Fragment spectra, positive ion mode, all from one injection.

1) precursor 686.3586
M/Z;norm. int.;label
83.0499;66;C5H7O+
147.1171;10;C11H15+
181.0264;88;C5H10O5P+
189.0316;30;C7H10O4P+
227.0473;20;C10H12O4P+
245.0940;10;C11H18O4P+
283.1100;12;C14H20O4P+
313.1206;50;C15H22O5P+
369.1834;54;C19H30O5P+
557.2081;26;C26H39O9P2+ (C8H19N lost)
613.2706;46;C30H47O9P2+ (C4H11N lost)
614.2745;11;
669.3330;100;C34H55O9P2+ (NH3 lost)
670.3364;26;
Result: Likely formula C34H54O9P2 ([M+NH4]+, ion C34H58NO9P2+). Retention 4.8 min.

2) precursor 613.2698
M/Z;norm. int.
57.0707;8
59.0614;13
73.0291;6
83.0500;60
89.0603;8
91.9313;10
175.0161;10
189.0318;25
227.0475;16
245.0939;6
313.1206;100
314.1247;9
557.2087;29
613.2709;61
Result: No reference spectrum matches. No formula scored well. Neutral losses: C4H8 to 557.2087. Fragments with one fitting formula: 89.0603 C4H9O2+, 73.0291 C3H5O2+, 59.0614 C2H7N2+, 57.0707 C4H9+. Retention 4.8 min.

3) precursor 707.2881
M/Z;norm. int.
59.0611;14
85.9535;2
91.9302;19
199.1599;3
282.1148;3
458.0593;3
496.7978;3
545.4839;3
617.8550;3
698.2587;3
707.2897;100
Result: Best ion formula, uncertain: C34H54KO9P2+. Another ion of the same compound would help confirm this. Retention 4.8 min.

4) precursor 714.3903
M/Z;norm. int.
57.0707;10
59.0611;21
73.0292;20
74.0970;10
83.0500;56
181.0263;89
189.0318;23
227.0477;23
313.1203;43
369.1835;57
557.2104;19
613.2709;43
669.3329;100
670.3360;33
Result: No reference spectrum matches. No formula scored well. Neutral losses: C2H7N to 669.3329. Fragments with one fitting formula: 74.0970 C4H12N+, 73.0292 C3H5O2+, 59.0611 C2H7N2+, 57.0707 C4H9+. Retention 4.8 min.

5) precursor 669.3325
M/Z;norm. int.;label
57.0708;11;C4H9+
83.0499;69;C5H7O+
147.1173;12;C11H15+
181.0264;90;C5H10O5P+
189.0316;32;C7H10O4P+
227.0472;19;C10H12O4P+
245.0941;10;C11H18O4P+
283.1099;12;C14H20O4P+
313.1207;52;C15H22O5P+
369.1834;52;C19H30O5P+
557.2079;18;C26H39O9P2+ (C8H16 lost)
613.2702;51;C30H47O9P2+ (C4H8 lost)
614.2727;13;
669.3329;100;precursor
Result: Likely formula C34H54O9P2 ([M+H]+, ion C34H55O9P2+). Retention 4.8 min.
Structure candidates for C34H54O9P2 [M+H]+, most likely first: COP(=O)(OCC1(CO)COP(=O)(Oc2ccc(C(C)(C)C)cc2C(C)(C)C)OC1)Oc1ccc(C(C)(C)C)cc1C(C)(C)C (in silico) (0.19); something else (0.81)

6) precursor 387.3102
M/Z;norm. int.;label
57.0344;81;C3H5O+
57.0709;52;C4H9+
59.0613;44;
71.0864;59;C5H11+
75.0450;100;C3H7O2+
81.0705;27;C6H9+
83.0862;27;C6H11+
85.1016;27;C6H13+
89.0604;33;
95.0861;45;C7H11+
109.1018;29;C8H13+
131.0708;47;C6H11O3+
239.2379;42;C16H31O+ (C6H12O4 lost)
387.3120;33;precursor
Result: Likely formula C22H42O5 ([M+H]+, ion C22H43O5+). Retention 4.9 min.

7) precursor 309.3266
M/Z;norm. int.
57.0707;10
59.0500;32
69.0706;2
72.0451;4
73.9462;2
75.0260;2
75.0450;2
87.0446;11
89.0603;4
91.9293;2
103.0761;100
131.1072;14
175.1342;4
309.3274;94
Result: Best ion formula, uncertain: C20H41N2+. Another ion of the same compound would help confirm this. Some main peaks are unassigned, so the spectrum may be mixed. Retention 4.9 min.

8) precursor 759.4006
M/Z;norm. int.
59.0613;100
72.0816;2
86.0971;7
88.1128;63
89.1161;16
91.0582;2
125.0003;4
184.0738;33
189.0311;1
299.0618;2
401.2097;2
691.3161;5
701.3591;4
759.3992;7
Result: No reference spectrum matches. No formula scored well. Fragments with one fitting formula: 88.1128 C5H14N+, 86.0971 C5H12N+, 59.0613 C2H7N2+. Retention 4.9 min.

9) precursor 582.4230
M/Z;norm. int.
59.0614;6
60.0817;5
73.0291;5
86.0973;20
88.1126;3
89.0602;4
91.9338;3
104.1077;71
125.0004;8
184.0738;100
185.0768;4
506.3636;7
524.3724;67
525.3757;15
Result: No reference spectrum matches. No formula scored well. Fragments with one fitting formula: 104.1077 C5H14NO+, 86.0973 C5H12N+, 73.0291 C3H5O2+, 60.0817 C3H10N+, 59.0614 C2H7N2+. Retention 4.9 min.

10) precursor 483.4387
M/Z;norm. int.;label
57.0709;100;C4H9+
59.0614;42;
71.0864;87;C5H11+
85.1020;87;C6H13+
89.0603;37;
101.0604;50;C5H9O2+
104.1078;52;
111.0445;45;C6H7O2+
129.0552;48;C6H9O3+
147.0655;36;C6H11O4+
283.1748;21;
297.2431;22;C18H33O3+ (C12H26O lost)
341.3039;35;
342.3088;30;
Result: Best ion formula, uncertain: C30H59O4+. A better scan would help confirm this. Retention 4.9 min.

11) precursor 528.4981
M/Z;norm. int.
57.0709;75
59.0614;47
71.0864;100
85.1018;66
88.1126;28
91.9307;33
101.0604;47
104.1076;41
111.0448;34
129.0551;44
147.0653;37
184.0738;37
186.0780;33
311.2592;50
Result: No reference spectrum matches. Candidate ion formulas, none certain: C32H66NO4+ (76% of fragment height). Under C32H66NO4+: fragments: 147.0653 C6H11O4+, 129.0551 C6H9O3+, 111.0448 C6H7O2+, 101.0604 C5H9O2+, 85.1018 C6H13+, 71.0864 C5H11+, 57.0709 C4H9+. Retention 4.9 min.

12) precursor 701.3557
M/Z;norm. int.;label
59.0614;25;
83.0500;54;C5H7O+
91.9297;22;
127.0160;100;C2H8O4P+
181.0263;25;C5H10O5P+
189.0313;38;C7H10O4P+
227.0682;73;C7H16O6P+
251.0468;39;
307.1103;28;
363.1727;29;
401.2093;35;C20H34O6P+
575.3513;33;
669.3262;22;
701.3577;87;precursor
Result: Likely formula C35H58O10P2 ([M+H]+, ion C35H59O10P2+). Retention 4.9 min.
Structure candidates for C35H58O10P2 [M+H]+, most likely first: COP(=O)(OC)OCC(CO)(CO)COP(=O)(Oc1ccc(C(C)(C)C)cc1C(C)(C)C)Oc1ccc(C(C)(C)C)cc1C(C)(C)C (in silico) (0.20); something else (0.80)

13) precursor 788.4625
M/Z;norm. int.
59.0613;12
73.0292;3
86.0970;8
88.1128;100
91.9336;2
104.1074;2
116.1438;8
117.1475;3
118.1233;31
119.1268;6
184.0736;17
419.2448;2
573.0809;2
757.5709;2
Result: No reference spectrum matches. No formula scored well. Fragments with one fitting formula: 118.1233 C6H16NO+, 116.1438 C7H18N+, 88.1128 C5H14N+, 86.0970 C5H12N+, 59.0613 C2H7N2+. Retention 4.9 min.

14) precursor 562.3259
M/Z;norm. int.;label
59.0613;27;
77.9125;3;
86.0970;20;C5H12N+
88.1127;13;C5H14N+
91.9288;11;
91.9346;6;
104.1077;100;C5H14NO+
105.1105;3;
113.8674;4;
164.9271;3;
345.2286;3;
503.2543;19;C23H45KO7P+ (C3H9N lost)
562.3288;49;precursor
Result: A weak lead: LPC 18:0, C26H54NO7P, [M+K]+. Retention 4.9 min.

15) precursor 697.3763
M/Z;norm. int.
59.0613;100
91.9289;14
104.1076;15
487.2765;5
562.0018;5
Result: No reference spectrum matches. No formula scored well. Fragments with one fitting formula: 104.1076 C5H14NO+, 59.0613 C2H7N2+. Retention 4.9 min.

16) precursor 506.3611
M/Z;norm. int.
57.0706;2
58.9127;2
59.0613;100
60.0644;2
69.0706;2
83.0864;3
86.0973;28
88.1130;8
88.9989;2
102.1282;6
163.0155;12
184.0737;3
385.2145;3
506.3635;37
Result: Best ion formula, uncertain: C26H53NO6P+. Some main peaks are unassigned, so the spectrum may be mixed. Retention 4.9 min.

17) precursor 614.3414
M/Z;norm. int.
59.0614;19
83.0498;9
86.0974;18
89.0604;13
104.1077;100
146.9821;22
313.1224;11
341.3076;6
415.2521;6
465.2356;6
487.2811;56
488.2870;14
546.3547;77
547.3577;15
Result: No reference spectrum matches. No formula scored well. Fragments with one fitting formula: 104.1077 C5H14NO+, 89.0604 C4H9O2+, 86.0974 C5H12N+, 59.0614 C2H7N2+. Retention 4.9 min.

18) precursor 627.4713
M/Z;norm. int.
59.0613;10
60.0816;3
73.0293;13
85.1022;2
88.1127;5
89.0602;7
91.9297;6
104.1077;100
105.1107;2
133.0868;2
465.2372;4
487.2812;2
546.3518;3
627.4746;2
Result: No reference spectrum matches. No formula scored well. Fragments with one fitting formula: 104.1077 C5H14NO+, 89.0602 C4H9O2+, 88.1127 C5H14N+, 73.0293 C3H5O2+, 59.0613 C2H7N2+. Retention 5.0 min.

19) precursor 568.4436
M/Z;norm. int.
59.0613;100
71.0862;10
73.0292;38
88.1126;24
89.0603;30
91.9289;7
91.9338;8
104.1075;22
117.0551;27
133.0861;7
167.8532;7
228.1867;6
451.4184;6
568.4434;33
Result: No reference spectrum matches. No formula scored well. Fragments with one fitting formula: 117.0551 C5H9O3+, 104.1075 C5H14NO+, 89.0603 C4H9O2+, 88.1126 C5H14N+, 73.0292 C3H5O2+, 71.0862 C5H11+, 59.0613 C2H7N2+. Retention 5.0 min.

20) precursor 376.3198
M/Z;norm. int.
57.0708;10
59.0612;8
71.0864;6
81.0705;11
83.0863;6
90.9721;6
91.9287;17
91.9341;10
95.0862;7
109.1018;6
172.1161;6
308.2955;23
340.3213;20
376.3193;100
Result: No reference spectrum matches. No formula scored well. Fragments with one fitting formula: 109.1018 C8H13+, 95.0862 C7H11+, 83.0863 C6H11+, 81.0705 C6H9+, 71.0864 C5H11+, 59.0612 C2H7N2+, 57.0708 C4H9+. Retention 5.0 min.

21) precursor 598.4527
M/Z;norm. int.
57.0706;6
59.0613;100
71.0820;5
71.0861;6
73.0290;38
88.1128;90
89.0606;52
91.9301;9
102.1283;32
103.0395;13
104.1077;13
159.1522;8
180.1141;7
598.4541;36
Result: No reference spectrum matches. No formula scored well. Fragments with one fitting formula: 104.1077 C5H14NO+, 103.0395 C4H7O3+, 102.1283 C6H16N+, 89.0606 C4H9O2+, 88.1128 C5H14N+, 73.0290 C3H5O2+, 71.0861 C5H11+, 59.0613 C2H7N2+, 57.0706 C4H9+. Retention 5.0 min.

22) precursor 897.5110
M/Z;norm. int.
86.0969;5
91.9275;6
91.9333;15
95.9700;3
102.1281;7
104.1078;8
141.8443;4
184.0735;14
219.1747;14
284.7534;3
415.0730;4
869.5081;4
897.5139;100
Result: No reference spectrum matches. No formula scored well. Fragments with one fitting formula: 104.1078 C5H14NO+, 102.1281 C6H16N+, 86.0969 C5H12N+. Retention 5.0 min.

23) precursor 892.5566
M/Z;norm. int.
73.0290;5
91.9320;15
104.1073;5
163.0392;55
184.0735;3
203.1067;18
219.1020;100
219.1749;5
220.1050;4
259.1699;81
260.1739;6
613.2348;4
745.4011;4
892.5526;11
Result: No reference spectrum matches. No formula scored well. Fragments with one fitting formula: 104.1073 C5H14NO+, 73.0290 C3H5O2+. Retention 5.0 min.

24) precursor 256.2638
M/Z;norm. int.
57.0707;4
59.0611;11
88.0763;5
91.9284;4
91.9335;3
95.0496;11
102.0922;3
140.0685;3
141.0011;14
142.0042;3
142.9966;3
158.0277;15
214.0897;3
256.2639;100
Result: Best ion formula, uncertain: C16H34NO+. Retention 5.0 min.

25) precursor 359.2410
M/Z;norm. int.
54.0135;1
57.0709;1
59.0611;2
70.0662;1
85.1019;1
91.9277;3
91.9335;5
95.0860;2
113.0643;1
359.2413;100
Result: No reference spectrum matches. No formula scored well. Fragments with one fitting formula: 95.0860 C7H11+, 85.1019 C6H13+, 70.0662 C4H8N+, 59.0611 C2H7N2+, 57.0709 C4H9+. Retention 5.0 min.

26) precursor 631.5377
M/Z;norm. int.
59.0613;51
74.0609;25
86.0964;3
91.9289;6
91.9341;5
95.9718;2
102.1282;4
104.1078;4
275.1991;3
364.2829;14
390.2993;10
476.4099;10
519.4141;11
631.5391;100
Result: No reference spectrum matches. Candidate ion formulas, none certain: C34H71N4O6+ (84% of fragment height). Fragments with one fitting formula: 104.1078 C5H14NO+, 102.1282 C6H16N+, 86.0964 C5H12N+, 74.0609 C3H8NO+, 59.0613 C2H7N2+. Retention 5.0 min.

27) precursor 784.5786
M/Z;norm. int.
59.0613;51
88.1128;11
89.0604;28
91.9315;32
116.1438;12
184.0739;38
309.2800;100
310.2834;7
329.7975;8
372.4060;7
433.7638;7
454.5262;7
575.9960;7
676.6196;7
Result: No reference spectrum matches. No formula scored well. Fragments with one fitting formula: 116.1438 C7H18N+, 89.0604 C4H9O2+, 88.1128 C5H14N+, 59.0613 C2H7N2+. Retention 5.1 min.

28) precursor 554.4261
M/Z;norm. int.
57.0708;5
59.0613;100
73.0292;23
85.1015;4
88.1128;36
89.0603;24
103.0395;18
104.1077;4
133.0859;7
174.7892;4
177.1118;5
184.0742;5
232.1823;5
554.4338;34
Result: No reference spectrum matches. No formula scored well. Fragments with one fitting formula: 103.0395 C4H7O3+, 89.0603 C4H9O2+, 88.1128 C5H14N+, 73.0292 C3H5O2+, 59.0613 C2H7N2+. Retention 5.1 min.

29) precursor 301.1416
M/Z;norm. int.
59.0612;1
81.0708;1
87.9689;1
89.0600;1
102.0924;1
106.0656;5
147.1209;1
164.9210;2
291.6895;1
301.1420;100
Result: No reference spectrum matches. No formula scored well. Fragments with one fitting formula: 106.0656 C7H8N+, 89.0600 C4H9O2+, 81.0708 C6H9+, 59.0612 C2H7N2+. Retention 5.1 min.

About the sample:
Sample origin: Homo sapiens
Instrument: Q-Exactive
Preparation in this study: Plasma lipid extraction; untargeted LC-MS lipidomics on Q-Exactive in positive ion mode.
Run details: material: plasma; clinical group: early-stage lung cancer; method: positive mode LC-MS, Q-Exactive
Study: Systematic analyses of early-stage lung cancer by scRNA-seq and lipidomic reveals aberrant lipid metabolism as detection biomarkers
